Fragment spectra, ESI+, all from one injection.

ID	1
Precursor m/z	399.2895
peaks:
* 81.0709 [15%] (C6H9+)
* 89.0607 [18%]
* 95.0864 [22%] (C7H11+)
* 101.0605 [23%] (C5H9O2+)
* 105.0705 [17%] (C8H9+)
* 109.1017 [15%] (C8H13+)
* 129.0910 [15%] (C7H13O2+)
* 135.1171 [16%] (C10H15+)
* 143.0703 [18%]
* 171.1021 [17%] (C9H15O3+)
* 335.2363 [36%] (C24H31O+ (C2H8O2 lost))
* 353.2477 [26%] (C24H33O2+ (C2H6O lost))
* 381.2787 [17%] (C26H37O2+ (H2O lost))
* 399.2892 [100%] (precursor)
-> Ion formula probably C26H39O3+. RT = 13.4 min

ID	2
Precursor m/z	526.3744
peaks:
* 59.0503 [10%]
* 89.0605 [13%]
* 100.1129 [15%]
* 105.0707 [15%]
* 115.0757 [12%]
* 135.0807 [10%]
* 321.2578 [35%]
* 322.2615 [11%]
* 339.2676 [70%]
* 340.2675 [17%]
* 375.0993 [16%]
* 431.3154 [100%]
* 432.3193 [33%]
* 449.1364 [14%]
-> Ion formula probably C29H52NO7+. This ion alone may not settle the call. RT = 13.4 min

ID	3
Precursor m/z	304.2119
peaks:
* 55.0553 [18%] (C4H7+)
* 57.0710 [7%] (C4H9+)
* 69.0709 [8%] (C5H9+)
* 71.0868 [4%] (C5H11+)
* 85.0656 [15%] (C5H9O+)
* 97.1020 [100%] (C7H13+)
* 98.1053 [7%]
* 101.0605 [7%] (C5H9O2+)
* 105.0706 [18%] (C8H9+ (C7H21NO5 lost))
* 111.1172 [7%] (C8H15+ (C7H15NO5 lost))
* 113.0604 [5%] (C6H9O2+ (C9H21NO3 lost))
* 129.0919 [4%] (C7H13O2+ (C8H17NO3 lost))
* 139.0755 [6%] (C8H11O2+ (C7H19NO3 lost))
* 143.0708 [4%]
-> Ion C15H30NO5+, likely [M+NH4]+ of C15H26O5; structure open. RT = 13.4 min

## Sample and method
Sample origin: Fusarium fujikuroi
Acquired on: Q Exactive
Study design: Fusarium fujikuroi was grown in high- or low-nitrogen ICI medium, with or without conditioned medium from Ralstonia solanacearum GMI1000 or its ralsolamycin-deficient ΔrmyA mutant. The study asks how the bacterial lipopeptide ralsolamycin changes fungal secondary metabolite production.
Medium: high-nitrogen ICI medium (60 mM NH4NO3)
Treatment: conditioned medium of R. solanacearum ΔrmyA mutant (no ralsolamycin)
Material: culture extract
Title: Fusarium
